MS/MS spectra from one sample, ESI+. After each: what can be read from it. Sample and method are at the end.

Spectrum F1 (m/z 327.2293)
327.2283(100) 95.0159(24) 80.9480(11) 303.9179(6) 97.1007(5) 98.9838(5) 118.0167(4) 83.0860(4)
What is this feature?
By mass alone: 97.1007 C7H13+, 83.0860 C6H11+. Observed at 7.1 min.

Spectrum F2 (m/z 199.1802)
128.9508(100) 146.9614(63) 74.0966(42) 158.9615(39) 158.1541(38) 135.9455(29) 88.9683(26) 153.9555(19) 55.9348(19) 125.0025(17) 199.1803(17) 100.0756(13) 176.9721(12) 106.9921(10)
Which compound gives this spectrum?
Reads as inorganic or metal-containing ion. A better scan would help confirm this. Observed at 6.1 min.

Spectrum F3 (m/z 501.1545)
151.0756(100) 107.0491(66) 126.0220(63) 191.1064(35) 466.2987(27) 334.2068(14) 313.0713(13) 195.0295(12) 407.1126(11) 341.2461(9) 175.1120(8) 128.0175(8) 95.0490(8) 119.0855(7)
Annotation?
Likely formula C29H24O8 ([M+H]+, ion C29H25O8+). A better scan would help confirm this. Observed at 5.3 min.
Candidates for C29H24O8 [M+H]+, with the chance of each: gericudranin D, O=C1c2c(O)c(Cc3ccc(O)cc3)c(O)c(Cc3ccc(O)cc3)c2OC(c2ccc(O)cc2)C1O 26% | not listed 74%
Annotated peaks: m/z 95.0490 C6H7O+ | m/z 107.0491 C7H7O+ | m/z 119.0855 C9H11+ | m/z 151.0756 C9H11O2+ | m/z 175.1120 C12H15O+ | m/z 191.1064 C12H15O2+ | m/z 195.0295 C9H7O5+ | m/z 313.0713 C17H13O6+ (C12H12O2 lost) | m/z 407.1126 C23H19O7+ (C6H6O lost)

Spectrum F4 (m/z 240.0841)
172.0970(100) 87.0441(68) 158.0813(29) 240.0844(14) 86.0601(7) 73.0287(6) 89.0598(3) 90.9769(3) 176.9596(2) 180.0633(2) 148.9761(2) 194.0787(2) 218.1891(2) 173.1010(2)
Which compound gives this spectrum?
Best ion formula, uncertain: C9H15NNaO5+. This ion alone may not settle the call. Observed at 7.2 min.
Annotated peaks: m/z 73.0287 C3H5O2+ (C6H10NNaO3 lost) | m/z 86.0601 C4H8NO+ (C5H7NaO4 lost) | m/z 87.0441 C4H7O2+ (C5H8NNaO3 lost) | m/z 158.0813 C7H12NO3+ (C2H3NaO2 lost) | m/z 172.0970 C8H14NO3+ (CHNaO2 lost) | m/z 240.0844 C9H15NNaO5+ precursor

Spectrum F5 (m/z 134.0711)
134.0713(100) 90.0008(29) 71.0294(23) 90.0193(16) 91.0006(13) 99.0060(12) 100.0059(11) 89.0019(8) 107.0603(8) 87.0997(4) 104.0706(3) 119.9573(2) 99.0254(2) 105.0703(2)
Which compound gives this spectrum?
Best ion formula, uncertain: C7H8N3+. This spectrum alone may not be enough to confirm it. Observed at 5.9 min.

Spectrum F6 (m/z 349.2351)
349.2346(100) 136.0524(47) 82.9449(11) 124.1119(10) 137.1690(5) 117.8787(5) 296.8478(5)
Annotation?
Likely formula C19H34O4 ([M+Na]+, ion C19H34NaO4+). This ion alone may not settle the call. Observed at 6.2 min.
Annotated peaks: m/z 136.0524 C8H8O2+• | m/z 349.2346 C19H34NaO4+ precursor

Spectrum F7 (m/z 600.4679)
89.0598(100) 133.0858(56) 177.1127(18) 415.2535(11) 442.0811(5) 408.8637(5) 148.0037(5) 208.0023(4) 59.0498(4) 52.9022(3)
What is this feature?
Likely Polidocanol, CCCCCCCCCCCCOCCOCCOCCOCCOCCOCCOCCOCCOCCO or a close isomer (C30H62O10, [M+NH4]+). Class: Organooxygen compounds. Observed at 6.9 min.
Candidates for C30H62O10 [M+NH4]+, with the chance of each: Polidocanol, CCCCCCCCCCCCOCCOCCOCCOCCOCCOCCOCCOCCOCCO 84% | not listed 16%
Annotated peaks: m/z 59.0498 C3H7O+ | m/z 89.0598 C4H9O2+ | m/z 133.0858 C6H13O3+ | m/z 177.1127 C8H17O4+ | m/z 415.2535 C18H39O10+ (C12H27N lost)

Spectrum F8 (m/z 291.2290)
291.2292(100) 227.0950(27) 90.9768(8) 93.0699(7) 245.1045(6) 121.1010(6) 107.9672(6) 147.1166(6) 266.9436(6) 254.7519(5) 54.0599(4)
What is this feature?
Ion formula C17H32NaO2+; adduct and structure open. This ion alone may not settle the call. Observed at 6.6 min.

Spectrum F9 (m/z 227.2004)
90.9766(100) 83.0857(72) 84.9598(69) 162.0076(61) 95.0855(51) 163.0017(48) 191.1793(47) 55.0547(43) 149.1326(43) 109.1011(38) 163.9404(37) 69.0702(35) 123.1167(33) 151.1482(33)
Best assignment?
Likely formula C14H26O2 ([M+H]+, ion C14H27O2+). Observed at 5.5 min.
Annotated peaks: m/z 55.0547 C4H7+ (C10H20O2 lost) | m/z 69.0702 C5H9+ (C9H18O2 lost) | m/z 83.0857 C6H11+ (C8H16O2 lost) | m/z 95.0855 C7H11+ (C7H16O2 lost) | m/z 109.1011 C8H13+ (C6H14O2 lost) | m/z 123.1167 C9H15+ (C5H12O2 lost) | m/z 149.1326 C11H17+ (C3H10O2 lost) | m/z 151.1482 C11H19+ (C3H8O2 lost) | m/z 191.1793 C14H23+ (2 H2O lost)

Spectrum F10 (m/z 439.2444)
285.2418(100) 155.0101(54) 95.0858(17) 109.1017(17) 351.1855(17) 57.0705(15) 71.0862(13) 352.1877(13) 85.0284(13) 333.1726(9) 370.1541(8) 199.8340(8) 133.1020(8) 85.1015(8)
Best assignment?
By mass alone: 109.1017 C8H13+, 95.0858 C7H11+, 85.1015 C6H13+, 85.0284 C4H5O2+. Observed at 5.7 min.

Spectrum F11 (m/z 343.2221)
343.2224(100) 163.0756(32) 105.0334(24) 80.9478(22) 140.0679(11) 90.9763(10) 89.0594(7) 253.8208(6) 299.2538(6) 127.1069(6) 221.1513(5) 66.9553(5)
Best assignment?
Ion formula C17H31N2O5+; adduct and structure open. A better scan would help confirm this. Observed at 7.2 min.

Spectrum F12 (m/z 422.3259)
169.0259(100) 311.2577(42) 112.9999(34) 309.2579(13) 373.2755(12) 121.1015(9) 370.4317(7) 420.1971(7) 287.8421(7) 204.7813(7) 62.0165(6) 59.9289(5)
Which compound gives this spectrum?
Ion formula C25H44NO4+; adduct and structure open. A better scan would help confirm this. Some main peaks are unassigned, so the spectrum may be mixed. Observed at 6.4 min.

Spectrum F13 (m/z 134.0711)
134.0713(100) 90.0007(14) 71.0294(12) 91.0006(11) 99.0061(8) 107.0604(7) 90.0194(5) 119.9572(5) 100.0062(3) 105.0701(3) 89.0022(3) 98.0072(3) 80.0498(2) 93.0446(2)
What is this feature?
Best ion formula, uncertain: C7H8N3+. May be an in-source fragment. Observed at 6.3 min.

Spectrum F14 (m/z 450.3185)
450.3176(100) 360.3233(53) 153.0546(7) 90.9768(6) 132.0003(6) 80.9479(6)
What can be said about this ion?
Best ion formula, uncertain: C24H45NNaO5+. Observed at 7.5 min.
Annotated peaks: m/z 153.0546 C8H9O3+ | m/z 360.3233 C22H43NNaO+ (C2H2O4 lost) | m/z 450.3176 C24H45NNaO5+ precursor

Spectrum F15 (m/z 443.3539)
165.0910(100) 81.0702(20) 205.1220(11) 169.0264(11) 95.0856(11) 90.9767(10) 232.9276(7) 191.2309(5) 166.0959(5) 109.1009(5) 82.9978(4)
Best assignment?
Likely formula C29H46O3 ([M+H]+, ion C29H47O3+). Class: Prenol lipids. Observed at 7.1 min.
Candidates, with the chance of each: 13'-carboxy-alpha-tocopherol, Cc1c(C)c2c(c(C)c1O)CCC(C)(CCCC(C)CCCC(C)CCCC(C)C(=O)O)O2 as [M+H-H2O]+ 9% | CC(C)=CCCC(C)=CCCC(C)=CCCC(C)(O)CCc1c(C)c(C)c(O)c(O)c1C as [M+H]+ 6% | CC(C)=CCCC(C)=CCCC(C)=CCCC(C)(O)CCc1c(C)c(O)c(C)c(C)c1O as [M+H]+ 6% | CC(C)=CCCC(C)=CCCC(C)=CCCC(C)(O)CCc1c(C)c(C)c(C)c(O)c1O as [M+H]+ 5% | not listed 74%
Annotated peaks: m/z 81.0702 C6H9+ | m/z 95.0856 C7H11+ | m/z 109.1009 C8H13+ | m/z 165.0910 C10H13O2+ | m/z 205.1220 C13H17O2+

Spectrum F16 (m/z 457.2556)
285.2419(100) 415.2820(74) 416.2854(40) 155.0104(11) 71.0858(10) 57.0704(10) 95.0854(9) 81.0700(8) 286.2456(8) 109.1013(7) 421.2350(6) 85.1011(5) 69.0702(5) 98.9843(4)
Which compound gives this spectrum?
Best ion formula, uncertain: C25H38NaO6+. This spectrum alone may not be enough to confirm it. Observed at 5.7 min.

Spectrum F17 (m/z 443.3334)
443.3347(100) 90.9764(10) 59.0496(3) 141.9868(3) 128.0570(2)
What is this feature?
Ion formula C23H48NaO6+; adduct and structure open. This ion alone may not settle the call. Observed at 7.2 min.

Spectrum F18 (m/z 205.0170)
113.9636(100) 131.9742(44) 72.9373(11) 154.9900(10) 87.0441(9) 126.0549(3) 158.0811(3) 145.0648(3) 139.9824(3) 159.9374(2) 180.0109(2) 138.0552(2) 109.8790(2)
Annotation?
Reads as inorganic or metal-containing ion. Observed at 5.9 min.

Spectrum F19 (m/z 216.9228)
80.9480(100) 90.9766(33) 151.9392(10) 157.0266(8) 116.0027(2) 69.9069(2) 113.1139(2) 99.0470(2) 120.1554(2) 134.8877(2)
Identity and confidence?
Likely salt cluster ion: C2H2O4ClNa4+. Observed at 7.2 min.

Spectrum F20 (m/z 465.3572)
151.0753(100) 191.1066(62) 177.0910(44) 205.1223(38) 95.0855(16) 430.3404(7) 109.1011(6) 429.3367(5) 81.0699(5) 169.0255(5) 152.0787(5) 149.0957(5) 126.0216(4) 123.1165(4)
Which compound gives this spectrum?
Likely formula C28H48O5 ([M+H]+, ion C28H49O5+). Class: Prenol lipids. Observed at 6.7 min.
Candidates for C28H48O5 [M+H]+, with the chance of each: Cc1c(O)cc2c(c1C)OC(C)(CCCC(C)CCCC(C)(O)CCC(O)C(C)(C)O)CC2 (in silico) 13% | Cc1cc(O)c(C)c(CCC(C)(O)CCCC(C)CCCC(C)CCCC(C)C(=O)O)c1O (in silico) 3% | not listed 84%
Annotated peaks: m/z 81.0699 C6H9+ | m/z 95.0855 C7H11+ | m/z 109.1011 C8H13+ | m/z 123.1165 C9H15+ | m/z 149.0957 C10H13O+ | m/z 151.0753 C9H11O2+ | m/z 177.0910 C11H13O2+ | m/z 191.1066 C12H15O2+ | m/z 205.1223 C13H17O2+ | m/z 429.3367 C28H45O3+ (2 H2O lost)

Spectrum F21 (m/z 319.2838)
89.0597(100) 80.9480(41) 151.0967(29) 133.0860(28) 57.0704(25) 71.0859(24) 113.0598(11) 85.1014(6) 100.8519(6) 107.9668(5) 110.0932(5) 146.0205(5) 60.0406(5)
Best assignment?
Likely Triethylene Glycol Monododecyl Ether, CCCCCCCCCCCCOCCOCCOCCO or a close isomer (C18H38O4, [M+H]+). Class: Organooxygen compounds. Observed at 7.1 min.
Candidates for C18H38O4 [M+H]+, with the chance of each: Triethylene Glycol Monododecyl Ether, CCCCCCCCCCCCOCCOCCOCCO 74% | not listed 26%
Annotated peaks: m/z 57.0704 C4H9+ | m/z 71.0859 C5H11+ | m/z 85.1014 C6H13+ | m/z 113.0598 C6H9O2+ | m/z 151.0967 C6H15O4+ (C12H24 lost)

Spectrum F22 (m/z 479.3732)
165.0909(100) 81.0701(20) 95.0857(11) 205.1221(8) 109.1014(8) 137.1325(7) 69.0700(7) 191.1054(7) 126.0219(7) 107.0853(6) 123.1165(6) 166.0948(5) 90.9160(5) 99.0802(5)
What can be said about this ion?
[M+H]+ of C29H50O5; a weak lead is Cc1c(C)c2c(c(C)c1O)CCC(C)(CCCC(C)CCCC(C)(O)CCC(O)C(C)(C)O)O2 or something close to it. Class: Prenol lipids. Observed at 6.4 min.
Candidates for C29H50O5 [M+H]+, with the chance of each: Cc1c(C)c2c(c(C)c1O)CCC(C)(CCCC(C)CCCC(C)(O)CCC(O)C(C)(C)O)O2 11% | CCC(O)C(O)CCC(C)(O)CCCC(C)CCCC1(C)CCc2c(C)c(O)c(C)c(C)c2O1 6% | Cc1c(C)c2c(c(C)c1O)CCC(C)(CCCC(CO)CCCC(CO)CCCC(C)CO)O2 4% | not listed 79%
Annotated peaks: m/z 69.0700 C5H9+ | m/z 81.0701 C6H9+ | m/z 95.0857 C7H11+ | m/z 99.0802 C6H11O+ | m/z 107.0853 C8H11+ | m/z 109.1014 C8H13+ | m/z 123.1165 C9H15+ | m/z 137.1325 C10H17+ | m/z 165.0909 C10H13O2+ | m/z 205.1221 C13H17O2+

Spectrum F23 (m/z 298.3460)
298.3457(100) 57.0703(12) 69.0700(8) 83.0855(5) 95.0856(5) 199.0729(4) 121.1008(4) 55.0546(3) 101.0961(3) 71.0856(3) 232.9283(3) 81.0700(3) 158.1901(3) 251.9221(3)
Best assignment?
Best ion formula, uncertain: C20H44N+. A better scan would help confirm this. Observed at 6.5 min.

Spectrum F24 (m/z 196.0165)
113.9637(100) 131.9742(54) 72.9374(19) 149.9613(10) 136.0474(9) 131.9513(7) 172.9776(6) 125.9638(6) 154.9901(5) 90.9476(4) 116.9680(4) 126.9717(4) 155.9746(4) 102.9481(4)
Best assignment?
Reads as inorganic or metal-containing ion. Observed at 6.1 min.

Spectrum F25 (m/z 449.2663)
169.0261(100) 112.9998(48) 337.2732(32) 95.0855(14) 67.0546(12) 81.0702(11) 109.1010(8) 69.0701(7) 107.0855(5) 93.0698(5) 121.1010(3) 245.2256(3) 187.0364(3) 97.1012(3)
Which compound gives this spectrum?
[M+H]+ of C22H41O7P; a weak lead is CCCCCC=CCC=CCCCCCCCC(=O)OCC(O)COP(=O)(O)OC or something close to it. Observed at 6.7 min.
Candidates for C22H41O7P [M+H]+, with the chance of each: CCCCCC=CCC=CCCCCCCCC(=O)OCC(O)COP(=O)(O)OC 53% | CCCCCC=CCC=CCCCCCCCC(=O)OC(CO)COP(=O)(O)OC (in silico) 4% | not listed 43%
Annotated peaks: m/z 67.0546 C5H7+ | m/z 69.0701 C5H9+ | m/z 81.0702 C6H9+ | m/z 93.0698 C7H9+ | m/z 95.0855 C7H11+ | m/z 107.0855 C8H11+ | m/z 109.1010 C8H13+ | m/z 112.9998 CH6O4P+ | m/z 169.0261 C4H10O5P+ | m/z 337.2732 C21H37O3+ (CH5O4P lost)

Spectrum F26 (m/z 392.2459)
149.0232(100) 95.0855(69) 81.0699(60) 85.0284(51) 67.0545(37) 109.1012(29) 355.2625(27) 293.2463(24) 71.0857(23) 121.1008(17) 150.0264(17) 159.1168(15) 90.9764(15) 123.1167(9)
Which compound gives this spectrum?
Likely formula C19H34O5S ([M+NH4]+, ion C19H38NO5S+). A better scan would help confirm this. Observed at 5.5 min.
Annotated peaks: m/z 67.0545 C5H7+ | m/z 71.0857 C5H11+ | m/z 81.0699 C6H9+ | m/z 85.0284 C4H5O2+ | m/z 95.0855 C7H11+ | m/z 109.1012 C8H13+ | m/z 121.1008 C9H13+ | m/z 123.1167 C9H15+ | m/z 149.0232 C8H5O3+ | m/z 159.1168 C12H15+

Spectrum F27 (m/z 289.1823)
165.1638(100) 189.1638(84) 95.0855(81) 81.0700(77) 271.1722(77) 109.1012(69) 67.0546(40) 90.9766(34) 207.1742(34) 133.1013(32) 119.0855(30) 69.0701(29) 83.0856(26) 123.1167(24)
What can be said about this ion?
Neutral losses: H2O to 271.1722. By mass alone: 165.1638 C12H21+, 123.1167 C9H15+, 109.1012 C8H13+, 95.0855 C7H11+, 83.0856 C6H11+, 81.0700 C6H9+, 69.0701 C5H9+, 67.0546 C5H7+. Ranked ion formulas (unconfirmed): C15H29O3S+ (score 0.42, explains 95%). Observed at 5.4 min.

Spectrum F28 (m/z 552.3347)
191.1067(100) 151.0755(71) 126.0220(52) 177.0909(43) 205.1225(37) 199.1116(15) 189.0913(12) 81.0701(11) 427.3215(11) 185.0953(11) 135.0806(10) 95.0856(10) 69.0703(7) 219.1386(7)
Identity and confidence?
By mass alone: 135.0806 C9H11O+, 95.0856 C7H11+, 81.0701 C6H9+, 69.0703 C5H9+. Ranked ion formulas (unconfirmed): C30H50NO6S+ (score 0.46, explains 93%). Observed at 6.0 min.

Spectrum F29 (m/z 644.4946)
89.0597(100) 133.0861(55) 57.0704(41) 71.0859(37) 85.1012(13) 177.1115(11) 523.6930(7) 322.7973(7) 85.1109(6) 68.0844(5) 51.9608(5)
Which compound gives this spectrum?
[M+NH4]+ of C32H66O11; a weak lead is CCCCCCCCCCCCOCCOCCOCCOCCOCCOCCOCCOCCOCCOCCO or something close to it. Class: Organooxygen compounds. Observed at 7.0 min.
Candidates for C32H66O11 [M+NH4]+, with the chance of each: CCCCCCCCCCCCOCCOCCOCCOCCOCCOCCOCCOCCOCCOCCO 52% | not listed 48%
Annotated peaks: m/z 57.0704 C4H9+ | m/z 71.0859 C5H11+ | m/z 85.1012 C6H13+ | m/z 89.0597 C4H9O2+ | m/z 133.0861 C6H13O3+ | m/z 177.1115 C8H17O4+

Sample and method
Sample origin: Mus musculus
Acquired on: Q Exactive
Preparation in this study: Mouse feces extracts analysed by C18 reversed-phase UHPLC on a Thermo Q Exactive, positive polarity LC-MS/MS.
Material: feces
Medium: high-fat diet
Dataset: SEED - Fpr1
